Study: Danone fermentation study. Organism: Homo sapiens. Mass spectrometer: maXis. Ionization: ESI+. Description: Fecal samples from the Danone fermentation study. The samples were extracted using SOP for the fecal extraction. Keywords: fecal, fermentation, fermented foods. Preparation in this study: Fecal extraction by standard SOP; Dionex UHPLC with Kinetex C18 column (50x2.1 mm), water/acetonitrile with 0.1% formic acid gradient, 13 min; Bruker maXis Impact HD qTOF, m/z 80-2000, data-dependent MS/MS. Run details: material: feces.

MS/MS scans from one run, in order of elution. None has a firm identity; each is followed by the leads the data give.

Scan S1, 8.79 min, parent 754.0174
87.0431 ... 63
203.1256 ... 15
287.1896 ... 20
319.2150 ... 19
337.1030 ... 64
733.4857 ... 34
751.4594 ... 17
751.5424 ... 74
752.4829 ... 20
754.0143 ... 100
Low-mass fragments fit 87.0431 C4H7O2+.

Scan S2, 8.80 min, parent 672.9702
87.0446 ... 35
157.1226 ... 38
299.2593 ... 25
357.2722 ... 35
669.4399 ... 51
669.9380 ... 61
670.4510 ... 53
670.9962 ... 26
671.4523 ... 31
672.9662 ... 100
Low-mass fragments fit 157.1226 C9H17O2+, 87.0446 C4H7O2+.

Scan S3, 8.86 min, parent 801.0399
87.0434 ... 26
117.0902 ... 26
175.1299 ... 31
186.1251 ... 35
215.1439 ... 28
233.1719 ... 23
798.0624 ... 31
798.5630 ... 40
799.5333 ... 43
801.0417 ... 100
Low-mass fragments fit 87.0434 C4H7O2+.

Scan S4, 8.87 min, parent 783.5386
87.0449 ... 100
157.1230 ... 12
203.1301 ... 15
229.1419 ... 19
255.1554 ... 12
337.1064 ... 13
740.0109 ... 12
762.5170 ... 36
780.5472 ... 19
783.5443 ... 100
Low-mass fragments fit 157.1230 C9H17O2+, 87.0449 C4H7O2+.

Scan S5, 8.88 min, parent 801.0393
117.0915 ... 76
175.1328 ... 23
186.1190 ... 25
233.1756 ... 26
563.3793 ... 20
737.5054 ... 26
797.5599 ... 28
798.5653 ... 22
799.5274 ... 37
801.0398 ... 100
Low-mass fragments fit 117.0915 C6H13O2+.

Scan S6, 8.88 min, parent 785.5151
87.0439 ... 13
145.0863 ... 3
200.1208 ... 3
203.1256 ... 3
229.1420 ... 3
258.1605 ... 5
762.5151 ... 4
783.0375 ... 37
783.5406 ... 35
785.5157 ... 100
Low-mass fragments fit 145.0863 C7H13O3+, 87.0439 C4H7O2+.

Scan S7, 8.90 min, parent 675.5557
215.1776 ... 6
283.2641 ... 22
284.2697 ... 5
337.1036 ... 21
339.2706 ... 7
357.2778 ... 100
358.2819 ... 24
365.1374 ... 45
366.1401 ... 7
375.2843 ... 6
Best ion formula, uncertain: C42H75O6+.
Chance of each structure for C42H74O6 [M+H]+: CCCCCCC(O)CCCCCCCCCCC(=O)OC1CCC2(C)C(CCC3C2CC(O)C2(C)C(C(C)CCC(=O)O)CCC32)C1 (in silico) (0.07) | CCCCCCC(O)CCCCCCCCCCC(=O)OC1CCC2(C)C(C1)CC(O)C1C2CCC2(C)C(C(C)CCC(=O)O)CCC12 (in silico) (0.04) | other (0.89)
Peaks: m/z 283.2641 C18H35O2+ | m/z 357.2778 C24H37O2+

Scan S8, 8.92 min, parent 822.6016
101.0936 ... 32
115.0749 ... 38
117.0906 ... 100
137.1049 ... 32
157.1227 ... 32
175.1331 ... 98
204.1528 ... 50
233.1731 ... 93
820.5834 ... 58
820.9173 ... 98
Low-mass fragments fit 157.1227 C9H17O2+.

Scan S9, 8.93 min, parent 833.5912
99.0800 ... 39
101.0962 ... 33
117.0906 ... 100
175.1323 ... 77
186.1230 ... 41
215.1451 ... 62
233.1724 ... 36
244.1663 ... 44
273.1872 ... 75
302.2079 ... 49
Low-mass fragments fit 101.0962 C6H13O+.

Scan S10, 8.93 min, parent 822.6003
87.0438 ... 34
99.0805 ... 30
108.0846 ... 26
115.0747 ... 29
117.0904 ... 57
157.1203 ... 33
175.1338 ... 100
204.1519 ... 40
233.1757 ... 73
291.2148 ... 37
Low-mass fragments fit 99.0805 C6H11O+, 87.0438 C4H7O2+.

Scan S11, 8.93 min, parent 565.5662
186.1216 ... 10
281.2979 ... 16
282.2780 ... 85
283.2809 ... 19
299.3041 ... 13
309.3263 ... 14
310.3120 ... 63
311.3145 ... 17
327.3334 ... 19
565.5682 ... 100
Composition C36H73N2O2+; not identified further. A better scan would help confirm this.

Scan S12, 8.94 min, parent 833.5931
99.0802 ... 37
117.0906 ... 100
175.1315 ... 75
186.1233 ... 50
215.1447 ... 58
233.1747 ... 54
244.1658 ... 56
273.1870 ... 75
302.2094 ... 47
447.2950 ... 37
Unassigned.

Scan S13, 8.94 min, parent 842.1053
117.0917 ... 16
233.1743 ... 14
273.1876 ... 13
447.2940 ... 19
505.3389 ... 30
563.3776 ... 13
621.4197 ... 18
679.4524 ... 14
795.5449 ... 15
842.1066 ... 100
Low-mass fragments fit 117.0917 C6H13O2+.

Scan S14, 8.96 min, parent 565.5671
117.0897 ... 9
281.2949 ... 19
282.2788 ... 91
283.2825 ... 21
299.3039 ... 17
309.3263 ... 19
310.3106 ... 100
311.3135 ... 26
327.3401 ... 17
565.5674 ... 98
[M+H]+ of C36H72N2O2; probably N-[2-(hexadecanoylamino)ethyl]octadecanamide, CCCCCCCCCCCCCCCCCC(=O)NCCNC(=O)CCCCCCCCCCCCCCC or a near isomer.
Chance of each structure for C36H72N2O2 [M+H]+: N-[2-(hexadecanoylamino)ethyl]octadecanamide, CCCCCCCCCCCCCCCCCC(=O)NCCNC(=O)CCCCCCCCCCCCCCC (0.71) | other (0.29)
Peaks: m/z 281.2949 C18H37N2+ | m/z 282.2788 C18H36NO+ | m/z 299.3039 C18H39N2O+ | m/z 309.3263 C20H41N2+ | m/z 310.3106 C20H40NO+ | m/z 565.5674 C36H73N2O2+ (precursor)

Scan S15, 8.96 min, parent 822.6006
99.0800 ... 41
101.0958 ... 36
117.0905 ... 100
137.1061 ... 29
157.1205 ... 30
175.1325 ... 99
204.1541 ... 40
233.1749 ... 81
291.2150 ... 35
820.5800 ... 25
Unknown.

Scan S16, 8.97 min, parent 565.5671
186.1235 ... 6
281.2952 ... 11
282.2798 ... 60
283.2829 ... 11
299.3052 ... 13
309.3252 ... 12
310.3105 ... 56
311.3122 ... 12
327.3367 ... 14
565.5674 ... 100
[M+H]+ of C36H72N2O2; probably N-[2-(hexadecanoylamino)ethyl]octadecanamide, CCCCCCCCCCCCCCCCCC(=O)NCCNC(=O)CCCCCCCCCCCCCCC or a near isomer.
Chance of each structure for C36H72N2O2 [M+H]+: N-[2-(hexadecanoylamino)ethyl]octadecanamide, CCCCCCCCCCCCCCCCCC(=O)NCCNC(=O)CCCCCCCCCCCCCCC (0.72) | other (0.28)
Peaks: m/z 281.2952 C18H37N2+ | m/z 282.2798 C18H36NO+ | m/z 299.3052 C18H39N2O+ | m/z 309.3252 C20H41N2+ | m/z 310.3105 C20H40NO+ | m/z 327.3367 C20H43N2O+ | m/z 565.5674 C36H73N2O2+ (precursor)

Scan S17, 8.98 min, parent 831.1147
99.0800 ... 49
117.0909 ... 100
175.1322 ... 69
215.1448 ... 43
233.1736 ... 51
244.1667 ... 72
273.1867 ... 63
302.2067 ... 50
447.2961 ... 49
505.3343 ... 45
Not annotated.

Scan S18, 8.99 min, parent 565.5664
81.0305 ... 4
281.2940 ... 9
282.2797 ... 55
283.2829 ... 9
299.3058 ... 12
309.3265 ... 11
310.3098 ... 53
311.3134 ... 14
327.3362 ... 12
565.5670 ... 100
[M+H]+ of C36H72N2O2; probably N-[2-(hexadecanoylamino)ethyl]octadecanamide, CCCCCCCCCCCCCCCCCC(=O)NCCNC(=O)CCCCCCCCCCCCCCC or a near isomer.
Chance of each structure for C36H72N2O2 [M+H]+: N-[2-(hexadecanoylamino)ethyl]octadecanamide, CCCCCCCCCCCCCCCCCC(=O)NCCNC(=O)CCCCCCCCCCCCCCC (0.72) | other (0.28)
Peaks: m/z 281.2940 C18H37N2+ | m/z 282.2797 C18H36NO+ | m/z 299.3058 C18H39N2O+ | m/z 309.3265 C20H41N2+ | m/z 310.3098 C20H40NO+ | m/z 327.3362 C20H43N2O+ | m/z 565.5670 C36H73N2O2+ (precursor)

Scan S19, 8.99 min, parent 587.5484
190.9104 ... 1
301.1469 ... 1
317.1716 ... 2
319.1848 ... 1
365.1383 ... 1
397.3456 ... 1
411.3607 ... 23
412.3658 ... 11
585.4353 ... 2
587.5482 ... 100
Best ion formula, uncertain: C36H72N2NaO2+. Another ion of the same compound would help confirm this.

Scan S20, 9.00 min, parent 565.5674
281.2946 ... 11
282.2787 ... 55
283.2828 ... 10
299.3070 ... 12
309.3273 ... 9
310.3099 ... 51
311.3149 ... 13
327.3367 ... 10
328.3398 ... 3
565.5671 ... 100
[M+H]+ of C36H72N2O2; probably N-[2-(hexadecanoylamino)ethyl]octadecanamide, CCCCCCCCCCCCCCCCCC(=O)NCCNC(=O)CCCCCCCCCCCCCCC or a near isomer.
Chance of each structure for C36H72N2O2 [M+H]+: N-[2-(hexadecanoylamino)ethyl]octadecanamide, CCCCCCCCCCCCCCCCCC(=O)NCCNC(=O)CCCCCCCCCCCCCCC (0.72) | other (0.28)
Peaks: m/z 281.2946 C18H37N2+ | m/z 282.2787 C18H36NO+ | m/z 299.3070 C18H39N2O+ | m/z 309.3273 C20H41N2+ | m/z 310.3099 C20H40NO+ | m/z 327.3367 C20H43N2O+ | m/z 565.5671 C36H73N2O2+ (precursor)

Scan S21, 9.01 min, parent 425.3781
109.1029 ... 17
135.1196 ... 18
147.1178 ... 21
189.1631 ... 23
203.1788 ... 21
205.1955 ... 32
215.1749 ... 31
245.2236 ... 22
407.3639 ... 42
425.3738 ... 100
Not annotated.

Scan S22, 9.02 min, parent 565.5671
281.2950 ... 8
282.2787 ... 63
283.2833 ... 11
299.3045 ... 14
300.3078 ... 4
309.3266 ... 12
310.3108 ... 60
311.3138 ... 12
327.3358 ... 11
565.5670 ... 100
[M+H]+ of C36H72N2O2; probably N-[2-(hexadecanoylamino)ethyl]octadecanamide, CCCCCCCCCCCCCCCCCC(=O)NCCNC(=O)CCCCCCCCCCCCCCC or a near isomer. Class: Fatty Acyls.
Chance of each structure for C36H72N2O2 [M+H]+: N-[2-(hexadecanoylamino)ethyl]octadecanamide, CCCCCCCCCCCCCCCCCC(=O)NCCNC(=O)CCCCCCCCCCCCCCC (0.73) | other (0.27)
Peaks: m/z 281.2950 C18H37N2+ | m/z 282.2787 C18H36NO+ | m/z 299.3045 C18H39N2O+ | m/z 309.3266 C20H41N2+ | m/z 310.3108 C20H40NO+ | m/z 327.3358 C20H43N2O+ | m/z 565.5670 C36H73N2O2+ (precursor)

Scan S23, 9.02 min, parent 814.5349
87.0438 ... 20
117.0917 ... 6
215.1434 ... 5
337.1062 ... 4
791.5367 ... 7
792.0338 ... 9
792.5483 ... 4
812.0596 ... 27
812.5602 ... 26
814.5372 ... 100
Low-mass fragments fit 117.0917 C6H13O2+, 87.0438 C4H7O2+.

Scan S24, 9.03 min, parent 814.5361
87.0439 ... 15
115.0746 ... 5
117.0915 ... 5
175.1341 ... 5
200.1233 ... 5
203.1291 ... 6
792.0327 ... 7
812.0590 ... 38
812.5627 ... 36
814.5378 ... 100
Low-mass fragments fit 117.0915 C6H13O2+, 87.0439 C4H7O2+.

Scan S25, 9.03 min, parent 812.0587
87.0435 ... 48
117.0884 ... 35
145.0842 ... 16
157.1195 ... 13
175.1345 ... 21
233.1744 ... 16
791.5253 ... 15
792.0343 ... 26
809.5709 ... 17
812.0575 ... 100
Low-mass fragments fit 87.0435 C4H7O2+.

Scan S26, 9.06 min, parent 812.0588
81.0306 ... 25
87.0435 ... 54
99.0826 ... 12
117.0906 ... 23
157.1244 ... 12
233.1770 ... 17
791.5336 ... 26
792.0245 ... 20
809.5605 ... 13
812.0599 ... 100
Low-mass fragments fit 87.0435 C4H7O2+.

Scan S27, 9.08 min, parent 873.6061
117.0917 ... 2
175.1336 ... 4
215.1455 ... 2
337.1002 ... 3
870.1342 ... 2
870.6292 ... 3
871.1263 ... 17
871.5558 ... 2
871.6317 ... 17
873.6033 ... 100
Low-mass fragments fit 117.0917 C6H13O2+.

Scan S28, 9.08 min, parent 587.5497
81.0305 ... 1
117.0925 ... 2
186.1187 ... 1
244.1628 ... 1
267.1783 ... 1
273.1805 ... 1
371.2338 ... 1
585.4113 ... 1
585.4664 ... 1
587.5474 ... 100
Best ion formula, uncertain: C36H72N2NaO2+. Another ion of the same compound would help confirm this.

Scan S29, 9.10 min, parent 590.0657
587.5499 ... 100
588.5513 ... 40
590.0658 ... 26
Likely inorganic or metal-containing ion. A better scan would help confirm this.

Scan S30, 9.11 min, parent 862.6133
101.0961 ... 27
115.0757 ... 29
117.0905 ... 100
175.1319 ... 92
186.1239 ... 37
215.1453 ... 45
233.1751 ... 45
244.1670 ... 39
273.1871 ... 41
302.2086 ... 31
Low-mass fragments fit 115.0757 C6H11O2+, 101.0961 C6H13O+.
